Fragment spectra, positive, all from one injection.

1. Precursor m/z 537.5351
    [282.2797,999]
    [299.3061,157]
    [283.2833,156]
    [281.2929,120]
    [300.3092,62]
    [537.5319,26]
[M+H]+ of C34H68N2O2; a weak lead is N-[2-(hexadecanoylamino)ethyl]hexadecanamide, CCCCCCCCCCCCCCCC(=O)NCCNC(=O)CCCCCCCCCCCCCCC or something close to it. Class: Fatty Acyls. Elutes at 11.9 min.
Peak formulas, by exact mass: 282.2797: C18H36NO+; 299.3061: C18H39N2O+; 537.5319: precursor
Chance of each structure for C34H68N2O2 [M+H]+: N-[2-(hexadecanoylamino)ethyl]hexadecanamide, CCCCCCCCCCCCCCCC(=O)NCCNC(=O)CCCCCCCCCCCCCCC, p=68%; not listed, p=32%

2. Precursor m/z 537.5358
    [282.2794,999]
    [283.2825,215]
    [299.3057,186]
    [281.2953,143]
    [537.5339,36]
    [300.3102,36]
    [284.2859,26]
[M+H]+ of C34H68N2O2; a weak lead is N-[2-(hexadecanoylamino)ethyl]hexadecanamide, CCCCCCCCCCCCCCCC(=O)NCCNC(=O)CCCCCCCCCCCCCCC or something close to it. Class: Fatty Acyls. Elutes at 11.9 min.
Peak formulas, by exact mass: 281.2953: C18H37N2+; 282.2794: C18H36NO+; 299.3057: C18H39N2O+; 537.5339: precursor
Chance of each structure for C34H68N2O2 [M+H]+: N-[2-(hexadecanoylamino)ethyl]hexadecanamide, CCCCCCCCCCCCCCCC(=O)NCCNC(=O)CCCCCCCCCCCCCCC, p=68%; not listed, p=32%

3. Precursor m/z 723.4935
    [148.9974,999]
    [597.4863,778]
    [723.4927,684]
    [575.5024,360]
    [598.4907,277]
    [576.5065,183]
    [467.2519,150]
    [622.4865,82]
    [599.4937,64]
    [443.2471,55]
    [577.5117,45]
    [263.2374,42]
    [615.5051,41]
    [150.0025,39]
[M+Na]+ of C39H73O8P; a weak lead is CCCCCC=CCC=CCCCCCCCC(=O)OCC(COP(=O)(O)OCC)OC(=O)CCCCCCCCCCCCCCC or something close to it. Elutes at 10.3 min.
Peak formulas, by exact mass: 148.9974: C2H7NaO4P+; 263.2374: C18H31O+; 467.2519: C23H41NaO6P+; 723.4927: precursor
Chance of each structure for C39H73O8P [M+Na]+: 1-palmitoyl-2-linoleoyl-glycero-3-phosphoethanol, CCCCCC=CCC=CCCCCCCCC(=O)OC(COC(=O)CCCCCCCCCCCCCCC)COP(=O)(O)OCC, p=30%; CCCCCC=CCC=CCCCCCCCC(=O)OCC(COP(=O)(O)OCC)OC(=O)CCCCCCCCCCCCCCC, p=20%; CCCCCC=CCC=CCCCCCCCC(=O)OC(COC(=O)C(C)CCCCCCCCCCCCC)COP(=O)(O)OCC, p=4%; not listed, p=46%

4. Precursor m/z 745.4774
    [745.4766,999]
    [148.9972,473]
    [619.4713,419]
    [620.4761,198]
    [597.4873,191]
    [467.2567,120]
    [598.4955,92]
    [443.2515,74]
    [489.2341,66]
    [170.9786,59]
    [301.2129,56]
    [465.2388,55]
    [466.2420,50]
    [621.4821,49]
Tentative composition C41H71NaO8P+. Elutes at 11.1 min.
Peak formulas, by exact mass: 148.9972: C2H7NaO4P+; 301.2129: C18H30NaO2+; 443.2515: C21H41NaO6P+; 745.4766: precursor
Chance of each structure for C41H71O8P [M+Na]+: CCC=CCC=CCC=CCC=CCC=CCCCC(=O)OC(COC(=O)CCCCCCCCCCCCCCC)COP(=O)(O)OCC, p=30%; CCC=CCC=CCC=CCCCCCCCC(=O)OC(COC(=O)CCCCCCCC=CCC=CCCCCC)COP(=O)(O)OCC, p=16%; not listed, p=54%

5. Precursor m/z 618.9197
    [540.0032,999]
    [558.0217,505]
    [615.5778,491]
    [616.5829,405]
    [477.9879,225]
Reads as inorganic or metal-containing ion. A better scan would help confirm this. Elutes at 12.6 min.

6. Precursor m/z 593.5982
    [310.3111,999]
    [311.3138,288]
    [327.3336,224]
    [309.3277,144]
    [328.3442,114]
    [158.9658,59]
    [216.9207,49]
Likely CCCCCCCCCCCCCCCCCC(=O)NCCNC(=O)CCCCCCCCCCCCCCCCC or a close isomer (C38H76N2O2, [M+H]+). Class: Fatty Acyls. Elutes at 11.8 min.
Peak formulas, by exact mass: 309.3277: C20H41N2+; 310.3111: C20H40NO+
Chance of each structure for C38H76N2O2 [M+H]+: CCCCCCCCCCCCCCCCCC(=O)NCCNC(=O)CCCCCCCCCCCCCCCCC, p=75%; not listed, p=25%

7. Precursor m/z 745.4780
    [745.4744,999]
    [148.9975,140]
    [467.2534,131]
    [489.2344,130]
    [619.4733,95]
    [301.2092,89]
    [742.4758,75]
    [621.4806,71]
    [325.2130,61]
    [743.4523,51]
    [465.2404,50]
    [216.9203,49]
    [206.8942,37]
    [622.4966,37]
Likely formula C41H71O8P ([M+Na]+, ion C41H71NaO8P+). Class: Glycerophospholipids. A better scan would help confirm this. Elutes at 10.8 min.
Peak formulas, by exact mass: 148.9975: C2H7NaO4P+; 622.4966: C39H67NaO4+•; 745.4744: precursor
Chance of each structure for C41H71O8P [M+Na]+: CCC=CCC=CCC=CCCCCCCCC(=O)OC(COC(=O)CCCCCCCC=CCC=CCCCCC)COP(=O)(O)OCC, p=30%; not listed, p=70%

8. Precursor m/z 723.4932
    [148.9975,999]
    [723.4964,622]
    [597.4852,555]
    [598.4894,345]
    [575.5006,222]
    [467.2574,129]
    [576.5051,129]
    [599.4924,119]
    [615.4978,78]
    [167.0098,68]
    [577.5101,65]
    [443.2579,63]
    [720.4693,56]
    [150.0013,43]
[M+Na]+ of C39H73O8P; a weak lead is CCCCCC=CCC=CCCCCCCCC(=O)OCC(COP(=O)(O)OCC)OC(=O)CCCCCCCCCCCCCCC or something close to it. Class: Glycerophospholipids. Elutes at 10.9 min.
Peak formulas, by exact mass: 148.9975: C2H7NaO4P+; 443.2579: C23H40O6P+; 723.4964: precursor
Chance of each structure for C39H73O8P [M+Na]+: 1-palmitoyl-2-linoleoyl-glycero-3-phosphoethanol, CCCCCC=CCC=CCCCCCCCC(=O)OC(COC(=O)CCCCCCCCCCCCCCC)COP(=O)(O)OCC, p=30%; CCCCCC=CCC=CCCCCCCCC(=O)OCC(COP(=O)(O)OCC)OC(=O)CCCCCCCCCCCCCCC, p=20%; CCCCCC=CCC=CCCCCCCCC(=O)OC(COC(=O)C(C)CCCCCCCCCCCCC)COP(=O)(O)OCC, p=4%; not listed, p=46%

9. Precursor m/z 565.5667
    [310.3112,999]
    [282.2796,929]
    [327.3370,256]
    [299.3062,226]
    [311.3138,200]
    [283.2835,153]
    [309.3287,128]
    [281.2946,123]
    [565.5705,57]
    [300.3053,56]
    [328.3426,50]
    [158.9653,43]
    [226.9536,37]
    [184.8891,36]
Likely N-[2-(hexadecanoylamino)ethyl]octadecanamide, CCCCCCCCCCCCCCCCCC(=O)NCCNC(=O)CCCCCCCCCCCCCCC or a close isomer (C36H72N2O2, [M+H]+). Class: Fatty Acyls. Elutes at 13.1 min.
Peak formulas, by exact mass: 281.2946: C18H37N2+; 282.2796: C18H36NO+; 299.3062: C18H39N2O+; 309.3287: C20H41N2+; 310.3112: C20H40NO+; 327.3370: C20H43N2O+; 565.5705: precursor
Chance of each structure for C36H72N2O2 [M+H]+: N-[2-(hexadecanoylamino)ethyl]octadecanamide, CCCCCCCCCCCCCCCCCC(=O)NCCNC(=O)CCCCCCCCCCCCCCC, p=73%; not listed, p=27%

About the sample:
MS platform: maXis
Method: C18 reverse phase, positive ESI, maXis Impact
Run type: blank
Study: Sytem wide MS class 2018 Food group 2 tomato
Tags: tomato, food, GFOP
